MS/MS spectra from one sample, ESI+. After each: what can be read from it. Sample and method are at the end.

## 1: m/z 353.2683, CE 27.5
(353.269 m/z, 26) C21H37O4+ (precursor)
(335.258 m/z, 12) C21H35O3+ loss of H2O
(279.232 m/z, 5) C18H31O2+ loss of C3H6O2
(262.225 m/z, 6)
(261.221 m/z, 100) C18H29O+ loss of C3H8O3
(243.211 m/z, 28) C18H27+
(187.149 m/z, 9) C14H19+
(173.132 m/z, 14) C13H17+
(163.148 m/z, 7) C12H19+
(161.132 m/z, 8) C12H17+
(159.117 m/z, 14) C12H15+
(149.133 m/z, 24) C11H17+
(147.116 m/z, 10) C11H15+
(145.101 m/z, 14) C11H13+
(137.132 m/z, 6) C10H17+
(135.117 m/z, 24) C10H15+
(133.101 m/z, 16) C10H13+
(131.085 m/z, 17) C10H11+
(123.117 m/z, 21) C9H15+
(121.101 m/z, 30) C9H13+
(119.086 m/z, 16) C9H11+
(117.070 m/z, 7) C9H9+
(109.101 m/z, 39) C8H13+
(107.086 m/z, 34) C8H11+
(105.070 m/z, 14) C8H9+
(97.102 m/z, 5) C7H13+
(95.086 m/z, 72) C7H11+
(93.070 m/z, 47) C7H9+
(91.055 m/z, 18) C7H7+
(83.086 m/z, 6) C6H11+
(81.071 m/z, 92) C6H9+
(79.055 m/z, 40) C6H7+
(69.071 m/z, 15) C5H9+
(67.055 m/z, 94) C5H7+
(57.034 m/z, 5) C3H5O+
(55.055 m/z, 16) C4H7+
Annotation: Tentatively the lipid MG 18:3 (C21H36O4, [M+H]+).

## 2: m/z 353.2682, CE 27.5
(353.270 m/z, 16) C21H37O4+ (precursor)
(335.258 m/z, 12) C21H35O3+ loss of H2O
(261.221 m/z, 100) C18H29O+ loss of C3H8O3
(243.211 m/z, 41) C18H27+
(187.148 m/z, 10) C14H19+
(177.164 m/z, 8) C13H21+
(173.132 m/z, 17) C13H17+
(163.148 m/z, 17) C12H19+
(161.132 m/z, 12) C12H17+
(159.117 m/z, 18) C12H15+
(149.132 m/z, 24) C11H17+
(147.117 m/z, 11) C11H15+
(145.101 m/z, 18) C11H13+
(137.133 m/z, 9) C10H17+
(135.117 m/z, 31) C10H15+
(133.101 m/z, 19) C10H13+
(131.086 m/z, 20) C10H11+
(123.117 m/z, 17) C9H15+
(121.101 m/z, 42) C9H13+
(119.086 m/z, 16) C9H11+
(117.070 m/z, 10) C9H9+
(109.102 m/z, 35) C8H13+
(107.086 m/z, 39) C8H11+
(105.070 m/z, 21) C8H9+
(97.065 m/z, 7) C6H9O+
(95.086 m/z, 73) C7H11+
(93.070 m/z, 62) C7H9+
(91.055 m/z, 21) C7H7+
(83.086 m/z, 9) C6H11+
(81.071 m/z, 98) C6H9+
(79.055 m/z, 45) C6H7+
(70.019 m/z, 9)
(69.071 m/z, 16) C5H9+
(67.055 m/z, 90) C5H7+
(57.034 m/z, 5) C3H5O+
(55.055 m/z, 16) C4H7+
Annotation: Tentatively the lipid MG 18:3 (C21H36O4, [M+H]+).

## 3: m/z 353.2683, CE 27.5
(353.269 m/z, 15) C21H37O4+ (precursor)
(335.258 m/z, 9) C21H35O3+ loss of H2O
(279.232 m/z, 5) C18H31O2+ loss of C3H6O2
(261.221 m/z, 73) C18H29O+ loss of C3H8O3
(243.211 m/z, 17) C18H27+
(187.149 m/z, 8) C14H19+
(173.132 m/z, 14) C13H17+
(163.148 m/z, 11) C12H19+
(161.133 m/z, 6) C12H17+
(159.117 m/z, 11) C12H15+
(149.132 m/z, 17) C11H17+
(147.117 m/z, 8) C11H15+
(145.101 m/z, 14) C11H13+
(137.133 m/z, 7) C10H17+
(135.117 m/z, 21) C10H15+
(133.101 m/z, 9) C10H13+
(131.086 m/z, 18) C10H11+
(123.117 m/z, 19) C9H15+
(121.101 m/z, 28) C9H13+
(119.086 m/z, 11) C9H11+
(117.070 m/z, 7) C9H9+
(109.102 m/z, 36) C8H13+
(107.086 m/z, 36) C8H11+
(105.070 m/z, 14) C8H9+
(95.086 m/z, 65) C7H11+
(93.070 m/z, 51) C7H9+
(91.055 m/z, 19) C7H7+
(83.086 m/z, 5) C6H11+
(81.071 m/z, 100) C6H9+
(79.055 m/z, 40) C6H7+
(69.071 m/z, 11) C5H9+
(67.055 m/z, 86) C5H7+
(57.071 m/z, 5) C4H9+
(57.034 m/z, 6) C3H5O+
(55.055 m/z, 13) C4H7+
Annotation: Tentatively the lipid MG 18:3 (C21H36O4, [M+H]+).

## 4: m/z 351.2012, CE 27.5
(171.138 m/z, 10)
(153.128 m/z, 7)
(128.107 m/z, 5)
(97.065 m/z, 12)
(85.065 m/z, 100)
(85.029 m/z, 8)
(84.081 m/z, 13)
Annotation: Fragments with one fitting formula: 171.138 C10H19O2+, 153.128 C10H17O+, 97.065 C6H9O+, 85.065 C5H9O+, 85.029 C4H5O2+, 84.081 C5H10N+. Formula: undetermined. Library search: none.

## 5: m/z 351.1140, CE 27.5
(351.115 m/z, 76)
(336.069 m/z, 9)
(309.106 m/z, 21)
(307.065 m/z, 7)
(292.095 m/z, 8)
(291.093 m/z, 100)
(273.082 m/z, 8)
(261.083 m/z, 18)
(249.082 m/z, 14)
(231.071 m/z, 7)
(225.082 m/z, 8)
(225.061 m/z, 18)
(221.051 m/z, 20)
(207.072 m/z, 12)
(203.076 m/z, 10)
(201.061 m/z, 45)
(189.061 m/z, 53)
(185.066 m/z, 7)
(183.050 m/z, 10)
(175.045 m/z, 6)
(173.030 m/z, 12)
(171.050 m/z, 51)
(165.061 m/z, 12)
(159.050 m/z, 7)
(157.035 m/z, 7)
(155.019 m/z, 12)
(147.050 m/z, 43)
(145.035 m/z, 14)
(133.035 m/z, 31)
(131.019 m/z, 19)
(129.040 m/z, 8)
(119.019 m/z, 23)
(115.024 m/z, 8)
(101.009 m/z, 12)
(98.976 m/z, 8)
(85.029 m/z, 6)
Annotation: Precursor loses C2H4O2 to 291.093, C6H10O5 to 189.061, C6H12O6 to 171.050. Fragments with one fitting formula: 85.029 C4H5O2+. Formula: undetermined. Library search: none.

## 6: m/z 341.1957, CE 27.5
(323.127 m/z, 16)
(310.127 m/z, 9)
(309.111 m/z, 26)
(291.102 m/z, 12)
(281.118 m/z, 11)
(279.102 m/z, 12)
(265.086 m/z, 9)
(251.106 m/z, 12)
(249.091 m/z, 11)
(219.080 m/z, 14)
(217.086 m/z, 13)
(191.143 m/z, 20) C13H19O+
(191.085 m/z, 10)
(187.075 m/z, 34) C12H11O2+
(175.075 m/z, 34) C11H11O2+
(167.071 m/z, 16) C9H11O3+
(161.060 m/z, 39) C10H9O2+
(159.080 m/z, 9) C11H11O+
(152.083 m/z, 10) C9H12O2+•
(149.133 m/z, 10) C11H17+
(147.044 m/z, 14) C9H7O2+
(139.039 m/z, 15) C7H7O3+
(137.096 m/z, 39) C9H13O+
(137.060 m/z, 100) C8H9O2+
(135.081 m/z, 9) C9H11O+
(133.101 m/z, 68) C10H13+
(133.065 m/z, 20) C9H9O+
(131.049 m/z, 14) C9H7O+
(129.070 m/z, 13) C10H9+
(122.036 m/z, 9)
(107.086 m/z, 14) C8H11+
(107.050 m/z, 16) C7H7O+
(105.070 m/z, 23) C8H9+
(103.055 m/z, 17) C8H7+
(91.055 m/z, 21) C7H7+
(79.055 m/z, 11) C6H7+
Annotation: Ion formula probably C18H29O6+.

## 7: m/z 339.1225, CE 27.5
(339.122 m/z, 100) C20H19O5+ (precursor)
(324.099 m/z, 8) C19H16O5+•
(311.127 m/z, 60)
(308.103 m/z, 14)
(307.096 m/z, 60) C19H15O4+ loss of CH4O
(293.081 m/z, 7) C18H13O4+ loss of C2H6O
(292.072 m/z, 8)
(281.081 m/z, 15) C17H13O4+ loss of C3H6O
(279.102 m/z, 26) C18H15O3+ loss of C2H4O2
(278.093 m/z, 7)
(277.086 m/z, 7) C18H13O3+ loss of C2H6O2
(275.071 m/z, 7) C18H11O3+ loss of C2H8O2
(265.086 m/z, 15) C17H13O3+ loss of C3H6O2
(264.078 m/z, 36) C17H12O3+•
(263.070 m/z, 15) C17H11O3+ loss of C3H8O2
(251.107 m/z, 33) C17H15O2+ loss of C3H4O3
(249.091 m/z, 8) C17H13O2+ loss of C3H6O3
(249.054 m/z, 7) C16H9O3+ loss of C4H10O2
(247.075 m/z, 16) C17H11O2+ loss of C3H8O3
(236.083 m/z, 24) C16H12O2+•
(235.075 m/z, 22) C16H11O2+
(229.086 m/z, 18) C14H13O3+
(221.060 m/z, 12) C15H9O2+
(220.088 m/z, 13) C16H12O+•
(219.080 m/z, 26) C16H11O+
(218.073 m/z, 16) C16H10O+•
(214.062 m/z, 8) C13H10O3+•
(208.088 m/z, 8)
(207.081 m/z, 13) C15H11O+
(205.065 m/z, 7) C15H9O+
(191.086 m/z, 11) C15H11+
(190.077 m/z, 9) C15H10+•
(189.070 m/z, 6) C15H9+
(186.067 m/z, 6) C12H10O2+•
(185.059 m/z, 7) C12H9O2+
(159.080 m/z, 7) C11H11O+
Annotation: The ion is C20H19O5+.

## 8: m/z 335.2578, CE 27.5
(335.258 m/z, 100) C21H35O3+ (precursor)
(317.247 m/z, 4) C21H33O2+ loss of H2O
(261.221 m/z, 11) C18H29O+ loss of C3H6O2
(243.211 m/z, 7) C18H27+ loss of C3H8O3
(187.148 m/z, 3) C14H19+
(173.132 m/z, 6) C13H17+
(163.148 m/z, 5) C12H19+
(161.133 m/z, 4) C12H17+
(159.117 m/z, 6) C12H15+
(149.133 m/z, 9) C11H17+
(147.117 m/z, 7) C11H15+
(145.101 m/z, 8) C11H13+
(135.117 m/z, 16) C10H15+
(133.101 m/z, 10) C10H13+
(131.086 m/z, 9) C10H11+
(123.117 m/z, 10) C9H15+
(121.101 m/z, 21) C9H13+
(119.086 m/z, 12) C9H11+
(117.070 m/z, 4) C9H9+
(109.102 m/z, 27) C8H13+
(107.086 m/z, 30) C8H11+
(105.070 m/z, 16) C8H9+
(97.102 m/z, 4) C7H13+
(97.065 m/z, 3) C6H9O+
(95.086 m/z, 67) C7H11+
(93.070 m/z, 47) C7H9+
(91.055 m/z, 19) C7H7+
(83.086 m/z, 8) C6H11+
(81.071 m/z, 76) C6H9+
(79.055 m/z, 40) C6H7+
(69.071 m/z, 16) C5H9+
(67.055 m/z, 78) C5H7+
(57.034 m/z, 21) C3H5O+
(55.055 m/z, 17) C4H7+
Annotation: Tentatively the lipid MG 18:3 (C21H36O4, [M+H-H2O]+).

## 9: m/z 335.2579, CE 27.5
(335.258 m/z, 100) C21H35O3+ (precursor)
(261.221 m/z, 7) C18H29O+ loss of C3H6O2
(243.210 m/z, 4) C18H27+ loss of C3H8O3
(161.133 m/z, 4) C12H17+
(149.133 m/z, 7) C11H17+
(147.117 m/z, 6) C11H15+
(135.117 m/z, 13) C10H15+
(133.101 m/z, 8) C10H13+
(131.085 m/z, 5) C10H11+
(123.117 m/z, 9) C9H15+
(121.101 m/z, 18) C9H13+
(119.086 m/z, 11) C9H11+
(117.070 m/z, 4) C9H9+
(109.102 m/z, 21) C8H13+
(107.086 m/z, 17) C8H11+
(105.070 m/z, 15) C8H9+
(95.086 m/z, 56) C7H11+
(95.050 m/z, 5) C6H7O+
(93.070 m/z, 39) C7H9+
(91.055 m/z, 23) C7H7+
(83.086 m/z, 9) C6H11+
(81.071 m/z, 72) C6H9+
(79.055 m/z, 35) C6H7+
(69.071 m/z, 14) C5H9+
(67.055 m/z, 76) C5H7+
(57.034 m/z, 24) C3H5O+
(55.055 m/z, 20) C4H7+
Annotation: Tentatively the lipid MG 18:3 (C21H36O4, [M+H-H2O]+).

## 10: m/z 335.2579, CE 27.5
(335.259 m/z, 97) C21H35O3+ (precursor)
(317.247 m/z, 10) C21H33O2+ loss of H2O
(261.221 m/z, 18) C18H29O+ loss of C3H6O2
(243.211 m/z, 19) C18H27+ loss of C3H8O3
(173.133 m/z, 9) C13H17+
(163.148 m/z, 8) C12H19+
(161.132 m/z, 9) C12H17+
(159.117 m/z, 8) C12H15+
(149.132 m/z, 13) C11H17+
(147.117 m/z, 11) C11H15+
(145.101 m/z, 12) C11H13+
(137.133 m/z, 5) C10H17+
(135.117 m/z, 20) C10H15+
(133.101 m/z, 14) C10H13+
(131.086 m/z, 17) C10H11+
(123.117 m/z, 9) C9H15+
(121.101 m/z, 29) C9H13+
(119.086 m/z, 16) C9H11+
(117.070 m/z, 8) C9H9+
(109.102 m/z, 33) C8H13+
(107.086 m/z, 39) C8H11+
(105.070 m/z, 20) C8H9+
(97.101 m/z, 4) C7H13+
(97.065 m/z, 4) C6H9O+
(95.086 m/z, 83) C7H11+
(95.050 m/z, 5) C6H7O+
(93.070 m/z, 66) C7H9+
(91.055 m/z, 29) C7H7+
(83.086 m/z, 10) C6H11+
(81.071 m/z, 100) C6H9+
(79.055 m/z, 57) C6H7+
(69.071 m/z, 18) C5H9+
(67.055 m/z, 97) C5H7+
(57.071 m/z, 5) C4H9+
(57.034 m/z, 29) C3H5O+
(55.055 m/z, 20) C4H7+
Annotation: Tentatively the lipid MG 18:3 (C21H36O4, [M+H-H2O]+).

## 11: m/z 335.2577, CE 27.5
(335.258 m/z, 100) C21H35O3+ (precursor)
(149.133 m/z, 4) C11H17+
(147.117 m/z, 5) C11H15+
(145.101 m/z, 5) C11H13+
(135.117 m/z, 10) C10H15+
(133.101 m/z, 7) C10H13+
(131.086 m/z, 6) C10H11+
(123.117 m/z, 7) C9H15+
(121.101 m/z, 18) C9H13+
(119.086 m/z, 9) C9H11+
(117.070 m/z, 5) C9H9+
(109.102 m/z, 23) C8H13+
(107.086 m/z, 23) C8H11+
(105.070 m/z, 14) C8H9+
(95.086 m/z, 63) C7H11+
(95.050 m/z, 5) C6H7O+
(93.070 m/z, 53) C7H9+
(91.055 m/z, 24) C7H7+
(83.086 m/z, 9) C6H11+
(81.071 m/z, 85) C6H9+
(79.055 m/z, 49) C6H7+
(69.071 m/z, 25) C5H9+
(67.055 m/z, 98) C5H7+
(65.039 m/z, 5) C5H5+
(57.034 m/z, 29) C3H5O+
(55.055 m/z, 25) C4H7+
(53.039 m/z, 5) C4H5+
Annotation: Tentatively the lipid MG 18:3 (C21H36O4, [M+H-H2O]+).

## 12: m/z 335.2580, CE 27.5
(335.259 m/z, 81) C21H35O3+ (precursor)
(317.249 m/z, 8)
(261.221 m/z, 13) C18H29O+ loss of C3H6O2
(243.211 m/z, 18) C18H27+ loss of C3H8O3
(187.148 m/z, 6) C14H19+
(173.133 m/z, 9) C13H17+
(171.117 m/z, 4) C13H15+
(163.148 m/z, 6) C12H19+
(161.133 m/z, 8) C12H17+
(159.117 m/z, 9) C12H15+
(149.133 m/z, 10) C11H17+
(147.117 m/z, 11) C11H15+
(145.101 m/z, 12) C11H13+
(135.117 m/z, 15) C10H15+
(133.101 m/z, 17) C10H13+
(131.086 m/z, 17) C10H11+
(123.117 m/z, 11) C9H15+
(121.101 m/z, 28) C9H13+
(119.086 m/z, 19) C9H11+
(117.070 m/z, 9) C9H9+
(109.102 m/z, 31) C8H13+
(107.086 m/z, 34) C8H11+
(105.070 m/z, 24) C8H9+
(97.102 m/z, 5) C7H13+
(95.086 m/z, 74) C7H11+
(95.050 m/z, 6) C6H7O+
(93.070 m/z, 63) C7H9+
(91.055 m/z, 26) C7H7+
(83.086 m/z, 10) C6H11+
(81.071 m/z, 100) C6H9+
(79.055 m/z, 54) C6H7+
(69.071 m/z, 18) C5H9+
(67.055 m/z, 91) C5H7+
(57.071 m/z, 5) C4H9+
(57.034 m/z, 25) C3H5O+
(55.055 m/z, 15) C4H7+
Annotation: Tentatively the lipid MG 18:3 (C21H36O4, [M+H-H2O]+).

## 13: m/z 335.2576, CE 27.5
(335.258 m/z, 74) C21H35O3+ (precursor)
(261.222 m/z, 8) C18H29O+ loss of C3H6O2
(243.211 m/z, 7) C18H27+ loss of C3H8O3
(173.132 m/z, 7) C13H17+
(163.148 m/z, 5) C12H19+
(161.133 m/z, 4) C12H17+
(159.117 m/z, 5) C12H15+
(149.132 m/z, 9) C11H17+
(147.117 m/z, 6) C11H15+
(145.101 m/z, 8) C11H13+
(137.133 m/z, 5) C10H17+
(135.117 m/z, 14) C10H15+
(133.101 m/z, 8) C10H13+
(131.086 m/z, 15) C10H11+
(123.117 m/z, 8) C9H15+
(121.101 m/z, 19) C9H13+
(119.086 m/z, 12) C9H11+
(117.070 m/z, 8) C9H9+
(109.102 m/z, 21) C8H13+
(107.086 m/z, 25) C8H11+
(105.070 m/z, 19) C8H9+
(95.086 m/z, 58) C7H11+
(95.050 m/z, 6) C6H7O+
(93.070 m/z, 62) C7H9+
(91.055 m/z, 35) C7H7+
(83.086 m/z, 10) C6H11+
(81.071 m/z, 82) C6H9+
(79.055 m/z, 49) C6H7+
(69.071 m/z, 18) C5H9+
(67.055 m/z, 100) C5H7+
(65.039 m/z, 4) C5H5+
(57.071 m/z, 4) C4H9+
(57.034 m/z, 24) C3H5O+
(55.055 m/z, 20) C4H7+
(53.039 m/z, 4) C4H5+
Annotation: Tentatively the lipid MG 18:3 (C21H36O4, [M+H-H2O]+).

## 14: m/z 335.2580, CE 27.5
(335.258 m/z, 93) C21H35O3+ (precursor)
(317.249 m/z, 7) C21H33O2+ loss of H2O
(261.221 m/z, 14) C18H29O+ loss of C3H6O2
(243.250 m/z, 10)
(243.211 m/z, 18) C18H27+ loss of C3H8O3
(187.148 m/z, 5) C14H19+
(173.133 m/z, 8) C13H17+
(163.148 m/z, 7) C12H19+
(161.133 m/z, 9) C12H17+
(159.117 m/z, 9) C12H15+
(149.132 m/z, 9) C11H17+
(147.117 m/z, 7) C11H15+
(145.101 m/z, 11) C11H13+
(135.117 m/z, 19) C10H15+
(133.101 m/z, 13) C10H13+
(131.086 m/z, 17) C10H11+
(123.117 m/z, 11) C9H15+
(121.101 m/z, 29) C9H13+
(119.086 m/z, 17) C9H11+
(117.070 m/z, 8) C9H9+
(109.102 m/z, 31) C8H13+
(107.086 m/z, 38) C8H11+
(105.070 m/z, 23) C8H9+
(95.086 m/z, 77) C7H11+
(95.050 m/z, 7) C6H7O+
(93.070 m/z, 68) C7H9+
(91.055 m/z, 32) C7H7+
(88.076 m/z, 8)
(83.086 m/z, 11) C6H11+
(81.071 m/z, 98) C6H9+
(79.055 m/z, 56) C6H7+
(69.071 m/z, 19) C5H9+
(67.055 m/z, 100) C5H7+
(57.071 m/z, 6) C4H9+
(57.034 m/z, 27) C3H5O+
(55.055 m/z, 21) C4H7+
Annotation: Tentatively the lipid MG 18:3 (C21H36O4, [M+H-H2O]+).

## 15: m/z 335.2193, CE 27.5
(335.220 m/z, 100) C18H32NaO4+ (precursor)
(317.212 m/z, 2)
(261.223 m/z, 3) C18H29O+ loss of H3NaO3
(243.211 m/z, 2) C18H27+ loss of H5NaO4
(221.115 m/z, 4) C11H18NaO3+
(187.149 m/z, 1)
(161.133 m/z, 2) C12H17+
(149.133 m/z, 2) C11H17+
(147.117 m/z, 2) C11H15+
(145.101 m/z, 2) C11H13+
(135.117 m/z, 3) C10H15+
(133.101 m/z, 3) C10H13+
(133.092 m/z, 1)
(131.086 m/z, 3) C10H11+
(123.117 m/z, 1) C9H15+
(121.102 m/z, 4) C9H13+
(119.086 m/z, 5) C9H11+
(117.070 m/z, 1) C9H9+
(109.101 m/z, 6) C8H13+
(109.065 m/z, 2) C7H9O+
(107.086 m/z, 7) C8H11+
(105.070 m/z, 5) C8H9+
(95.086 m/z, 14) C7H11+
(95.050 m/z, 2) C6H7O+
(93.071 m/z, 10) C7H9+
(91.055 m/z, 6) C7H7+
(81.071 m/z, 15) C6H9+
(79.055 m/z, 9) C6H7+
(69.071 m/z, 6) C5H9+
(67.055 m/z, 21) C5H7+
(57.071 m/z, 2) C4H9+
(57.034 m/z, 4) C3H5O+
(55.055 m/z, 5) C4H7+
(55.019 m/z, 1) C3H3O+
Annotation: Ion C18H32NaO4+, likely [M+Na]+ of C18H32O4; structure open.

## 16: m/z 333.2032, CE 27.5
(333.203 m/z, 100) C18H30NaO4+ (precursor)
(315.182 m/z, 1)
(259.207 m/z, 1) C18H27O+ loss of H3NaO3
(245.124 m/z, 2)
(242.249 m/z, 1)
(241.193 m/z, 1)
(239.115 m/z, 1)
(227.114 m/z, 1)
(145.101 m/z, 1) C11H13+
(133.101 m/z, 1) C10H13+
(131.086 m/z, 1) C10H11+
(129.070 m/z, 1) C10H9+
(129.055 m/z, 1) C6H9O3+
(119.086 m/z, 1) C9H11+
(109.101 m/z, 1) C8H13+
(109.065 m/z, 1) C7H9O+
(107.086 m/z, 2) C8H11+
(105.070 m/z, 2) C8H9+
(98.985 m/z, 5)
(95.086 m/z, 2) C7H11+
(93.070 m/z, 2) C7H9+
(91.055 m/z, 2) C7H7+
(88.076 m/z, 1)
(81.071 m/z, 2) C6H9+
(79.055 m/z, 2) C6H7+
(78.096 m/z, 1)
(73.988 m/z, 1)
(67.055 m/z, 3) C5H7+
(67.001 m/z, 1)
(58.916 m/z, 1)
(55.055 m/z, 1) C4H7+
Annotation: Ion formula probably C18H30NaO4+.

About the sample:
Source given for the study: Lonicera japonica
Instrument: Q Exactive
Dataset: Reference metabolome of Lonicera japonica, several tissues, redundant spectra removed
